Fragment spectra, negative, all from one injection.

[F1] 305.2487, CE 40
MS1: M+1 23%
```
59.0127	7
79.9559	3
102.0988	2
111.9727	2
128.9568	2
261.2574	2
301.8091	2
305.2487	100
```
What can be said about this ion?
Tentative composition C20H33O2-. A better scan would help confirm this. RT 2.9 min.

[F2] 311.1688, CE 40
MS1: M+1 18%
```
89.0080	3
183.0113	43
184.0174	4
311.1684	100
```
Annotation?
Likely C11-LAS, CCCCCCC(CCCC)c1ccc(S(=O)(=O)O)cc1 or a close isomer (C17H28O3S, [M-H]-). (p = 0.75). RT 3.0 min.
Chance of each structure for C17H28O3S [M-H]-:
- 4-undecan-3-ylbenzenesulfonic acid, CCCCCCCCC(CC)c1ccc(S(=O)(=O)O)cc1: 0.30
- C11-LAS, CCCCCCC(CCCC)c1ccc(S(=O)(=O)O)cc1: 0.08
- 4-undecylbenzenesulfonic acid, CCCCCCCCCCCc1ccc(S(=O)(=O)O)cc1: 0.04
- none of these: 0.58
Fragment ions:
- 183.0113 C8H7O3S-
- 311.1684 precursor

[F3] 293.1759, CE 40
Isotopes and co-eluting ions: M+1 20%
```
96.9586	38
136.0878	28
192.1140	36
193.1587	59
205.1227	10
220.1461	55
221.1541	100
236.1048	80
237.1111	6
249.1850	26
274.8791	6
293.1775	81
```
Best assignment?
Neutral losses: CO2 to 249.1850. RT 3.0 min.

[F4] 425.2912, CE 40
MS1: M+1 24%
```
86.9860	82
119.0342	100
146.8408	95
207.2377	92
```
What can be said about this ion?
Tentative composition C24H41O6-. Some main peaks are unassigned, so the spectrum may be mixed. RT 3.0 min.

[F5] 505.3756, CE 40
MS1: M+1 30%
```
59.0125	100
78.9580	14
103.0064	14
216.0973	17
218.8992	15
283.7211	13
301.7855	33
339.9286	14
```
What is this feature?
Tentative composition C27H53O8-. Some main peaks are unassigned, so the spectrum may be mixed. RT 3.0 min.

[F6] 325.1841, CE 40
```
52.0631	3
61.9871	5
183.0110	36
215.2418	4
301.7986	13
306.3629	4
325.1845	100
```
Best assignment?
Tentative composition C18H29O3S-. A better scan would help confirm this. (p = 0.87). RT 3.0 min.
Fragment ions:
- 183.0110 C8H7O3S-
- 325.1845 precursor

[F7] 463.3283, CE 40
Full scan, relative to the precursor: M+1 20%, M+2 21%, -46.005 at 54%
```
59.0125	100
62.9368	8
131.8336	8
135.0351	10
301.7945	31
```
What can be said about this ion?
Tentative composition C24H47O8-. RT 3.0 min.

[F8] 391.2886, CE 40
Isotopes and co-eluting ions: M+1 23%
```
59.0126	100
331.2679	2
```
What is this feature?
Tentative composition C21H41O6-. The selected precursor is its M+2 isotope peak. RT 3.0 min.

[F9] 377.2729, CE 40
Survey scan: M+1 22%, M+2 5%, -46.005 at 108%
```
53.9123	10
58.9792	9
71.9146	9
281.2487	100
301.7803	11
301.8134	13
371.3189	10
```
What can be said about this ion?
Candidate ion formulas, none certain: C20H41O4S-, score 0.17. RT 3.0 min.

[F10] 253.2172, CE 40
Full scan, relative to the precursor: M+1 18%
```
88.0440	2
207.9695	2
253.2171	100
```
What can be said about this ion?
Tentative composition C16H29O2-. A better scan would help confirm this. RT 3.0 min.

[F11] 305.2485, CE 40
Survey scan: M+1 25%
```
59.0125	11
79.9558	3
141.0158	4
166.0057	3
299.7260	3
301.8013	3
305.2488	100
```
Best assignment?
The ion is C20H33O2-. A better scan would help confirm this. RT 3.0 min.

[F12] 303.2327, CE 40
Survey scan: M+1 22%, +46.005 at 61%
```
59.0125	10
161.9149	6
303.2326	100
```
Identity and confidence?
The ion is C20H31O2-. A better scan would help confirm this. RT 3.0 min.

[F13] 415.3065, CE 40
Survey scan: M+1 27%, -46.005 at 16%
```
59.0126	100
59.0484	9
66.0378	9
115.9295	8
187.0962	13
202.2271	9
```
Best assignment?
Tentative composition C23H43O6-. A better scan would help confirm this. RT 3.0 min.

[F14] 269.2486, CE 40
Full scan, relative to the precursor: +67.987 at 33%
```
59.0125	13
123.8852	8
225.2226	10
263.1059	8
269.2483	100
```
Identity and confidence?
Tentative composition C17H33O2-. A better scan would help confirm this. RT 3.1 min.

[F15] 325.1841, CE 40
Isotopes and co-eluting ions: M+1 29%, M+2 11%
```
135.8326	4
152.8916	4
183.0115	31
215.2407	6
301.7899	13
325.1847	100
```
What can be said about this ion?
Ion C18H29O3S-, likely [M-H]- of C18H30O3S; structure open. Class: Benzene and substituted derivatives. A better scan would help confirm this. (p = 0.83). RT 3.1 min.
Chance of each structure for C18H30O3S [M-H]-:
- Dodecylbenzenesulfonic acid, CCCCCCCCCCCCc1ccc(S(=O)(=O)O)cc1: 0.26
- 4-dodecan-3-ylbenzenesulfonic acid, CCCCCCCCCC(CC)c1ccc(S(=O)(=O)O)cc1: 0.07
- 2-dodecylbenzenesulfonic acid, CCCCCCCCCCCCc1ccccc1S(=O)(=O)O: 0.05
- 3-dodecylbenzenesulfonic acid, CCCCCCCCCCCCc1cccc(S(=O)(=O)O)c1: 0.03
- none of these: 0.59
Fragment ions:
- 183.0115 C8H7O3S-
- 325.1847 precursor

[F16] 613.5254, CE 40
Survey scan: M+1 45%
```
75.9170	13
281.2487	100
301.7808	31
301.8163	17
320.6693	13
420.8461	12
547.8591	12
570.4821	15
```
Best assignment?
Reads as inorganic or metal-containing ion. (p = 0.65). RT 3.1 min.

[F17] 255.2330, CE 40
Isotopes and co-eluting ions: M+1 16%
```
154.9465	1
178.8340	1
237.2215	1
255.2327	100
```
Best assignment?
Tentative composition C16H31O2-. A better scan would help confirm this. RT 3.1 min.

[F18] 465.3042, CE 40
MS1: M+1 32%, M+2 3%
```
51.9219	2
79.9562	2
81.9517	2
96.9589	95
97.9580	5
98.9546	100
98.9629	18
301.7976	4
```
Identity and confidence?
Tentative composition C27H45O4S-. Some main peaks are unassigned, so the spectrum may be mixed. RT 3.1 min.

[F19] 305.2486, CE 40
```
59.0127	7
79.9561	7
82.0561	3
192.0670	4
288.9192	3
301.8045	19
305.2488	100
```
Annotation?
The ion is C20H33O2-. A better scan would help confirm this. RT 3.1 min.

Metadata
Organism: Homo sapiens
MS platform: Thermo Q Exactive HF hybrid Orbitrap
Study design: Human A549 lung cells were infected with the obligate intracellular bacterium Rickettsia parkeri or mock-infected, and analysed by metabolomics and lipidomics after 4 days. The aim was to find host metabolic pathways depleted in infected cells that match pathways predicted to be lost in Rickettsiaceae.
Time: 4 days
Strain: A549
Material: A549 cells
Treatment: mock infection (DMEM only)
Title: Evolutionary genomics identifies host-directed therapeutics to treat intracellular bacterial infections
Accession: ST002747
